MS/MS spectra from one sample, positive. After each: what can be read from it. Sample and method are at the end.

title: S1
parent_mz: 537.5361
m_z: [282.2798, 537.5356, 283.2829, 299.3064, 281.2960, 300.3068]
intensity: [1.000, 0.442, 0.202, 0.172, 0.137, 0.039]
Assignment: [M+H]+ of C34H68N2O2; a weak lead is N-[2-(hexadecanoylamino)ethyl]hexadecanamide, CCCCCCCCCCCCCCCC(=O)NCCNC(=O)CCCCCCCCCCCCCCC or something close to it. Confidence 0.68. RT 10.5 min.
Possible structures for C34H68N2O2 [M+H]+ (probability): N-[2-(hexadecanoylamino)ethyl]hexadecanamide, CCCCCCCCCCCCCCCC(=O)NCCNC(=O)CCCCCCCCCCCCCCC 0.68 | other 0.32
Annotated peaks: 537.5356 = C34H69N2O2+ precursor | 299.3064 = C18H39N2O+ | 282.2798 = C18H36NO+ | 281.2960 = C18H37N2+

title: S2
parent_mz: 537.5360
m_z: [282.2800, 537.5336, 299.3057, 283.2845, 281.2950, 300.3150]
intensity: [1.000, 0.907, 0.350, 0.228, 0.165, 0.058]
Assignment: [M+H]+ of C34H68N2O2; a weak lead is N-[2-(hexadecanoylamino)ethyl]hexadecanamide, CCCCCCCCCCCCCCCC(=O)NCCNC(=O)CCCCCCCCCCCCCCC or something close to it. Likely class: Fatty Acyls. Confidence 0.67. RT 10.5 min.
Possible structures for C34H68N2O2 [M+H]+ (probability): N-[2-(hexadecanoylamino)ethyl]hexadecanamide, CCCCCCCCCCCCCCCC(=O)NCCNC(=O)CCCCCCCCCCCCCCC 0.67 | other 0.33
Annotated peaks: 537.5336 = C34H69N2O2+ precursor | 299.3057 = C18H39N2O+ | 282.2800 = C18H36NO+ | 281.2950 = C18H37N2+

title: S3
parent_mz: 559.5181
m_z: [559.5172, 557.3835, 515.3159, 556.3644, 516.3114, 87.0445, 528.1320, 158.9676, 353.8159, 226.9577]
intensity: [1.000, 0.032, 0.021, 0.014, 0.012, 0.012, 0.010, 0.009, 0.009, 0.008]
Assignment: The ion is C34H68N2NaO2+. Another ion of the same compound would help confirm this. RT 10.4 min.

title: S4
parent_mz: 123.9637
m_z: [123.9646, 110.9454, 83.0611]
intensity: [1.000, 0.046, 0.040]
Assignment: Likely inorganic or metal-containing ion. A better scan would help confirm this. Confidence 0.69. RT 10.5 min.

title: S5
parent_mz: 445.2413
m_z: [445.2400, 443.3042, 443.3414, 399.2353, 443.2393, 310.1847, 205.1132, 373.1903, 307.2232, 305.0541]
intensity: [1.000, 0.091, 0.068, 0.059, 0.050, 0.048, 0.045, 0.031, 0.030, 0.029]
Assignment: Tentative composition C27H30FN4O+. A better scan would help confirm this. RT 10.5 min.

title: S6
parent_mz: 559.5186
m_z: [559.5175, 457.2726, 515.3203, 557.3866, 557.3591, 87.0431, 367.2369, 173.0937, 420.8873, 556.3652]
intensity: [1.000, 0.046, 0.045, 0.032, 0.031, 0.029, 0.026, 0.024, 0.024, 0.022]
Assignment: The ion is C34H68N2NaO2+. Another ion of the same compound would help confirm this. RT 10.4 min.

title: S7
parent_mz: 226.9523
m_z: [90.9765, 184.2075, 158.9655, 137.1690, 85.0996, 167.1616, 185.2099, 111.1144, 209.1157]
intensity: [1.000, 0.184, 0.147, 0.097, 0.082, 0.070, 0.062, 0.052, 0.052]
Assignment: Likely salt cluster ion: C3H3O6Na4+. Confidence 0.97. RT 10.4 min.

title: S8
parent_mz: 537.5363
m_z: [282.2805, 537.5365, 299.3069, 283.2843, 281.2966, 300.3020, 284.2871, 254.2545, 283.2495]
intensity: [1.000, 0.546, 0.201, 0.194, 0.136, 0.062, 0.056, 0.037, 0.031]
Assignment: The ion is C34H69N2O2+. A better scan would help confirm this. RT 10.4 min.

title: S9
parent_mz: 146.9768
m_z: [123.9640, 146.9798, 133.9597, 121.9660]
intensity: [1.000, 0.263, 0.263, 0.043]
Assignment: Likely inorganic or metal-containing ion. Confidence 0.80. RT 10.3 min.

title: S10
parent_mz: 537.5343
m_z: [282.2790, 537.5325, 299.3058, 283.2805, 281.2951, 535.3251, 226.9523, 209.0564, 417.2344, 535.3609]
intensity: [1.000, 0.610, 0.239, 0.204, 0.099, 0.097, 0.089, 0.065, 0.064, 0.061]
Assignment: [M+H]+ of C34H68N2O2; a weak lead is N-[2-(hexadecanoylamino)ethyl]hexadecanamide, CCCCCCCCCCCCCCCC(=O)NCCNC(=O)CCCCCCCCCCCCCCC or something close to it. A better scan would help confirm this. Confidence 0.59. RT 10.4 min.
Possible structures for C34H68N2O2 [M+H]+ (probability): N-[2-(hexadecanoylamino)ethyl]hexadecanamide, CCCCCCCCCCCCCCCC(=O)NCCNC(=O)CCCCCCCCCCCCCCC 0.59 | other 0.41
Annotated peaks: 537.5325 = C34H69N2O2+ precursor | 299.3058 = C18H39N2O+ | 282.2790 = C18H36NO+ | 281.2951 = C18H37N2+

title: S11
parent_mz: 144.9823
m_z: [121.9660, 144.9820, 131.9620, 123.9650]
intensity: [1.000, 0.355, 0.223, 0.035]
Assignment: Likely inorganic or metal-containing ion. Confidence 0.80. RT 10.2 min.

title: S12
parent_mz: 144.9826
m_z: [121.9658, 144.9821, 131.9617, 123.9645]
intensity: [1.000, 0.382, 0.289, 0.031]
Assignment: Likely inorganic or metal-containing ion. Confidence 0.80. RT 10.1 min.

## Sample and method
Species: Homo sapiens
Mass spectrometer: maXis impact HD
Preparation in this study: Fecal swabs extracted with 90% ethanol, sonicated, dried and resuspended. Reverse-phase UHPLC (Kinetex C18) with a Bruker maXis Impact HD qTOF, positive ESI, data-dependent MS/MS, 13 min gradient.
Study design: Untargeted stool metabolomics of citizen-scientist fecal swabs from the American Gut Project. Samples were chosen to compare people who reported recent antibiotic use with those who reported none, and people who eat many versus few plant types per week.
Material: stool (fecal swab)
Extract: 90% ethanol-water
Method: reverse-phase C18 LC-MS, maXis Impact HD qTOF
Project: American Gut Phase 1 - Metabolomics
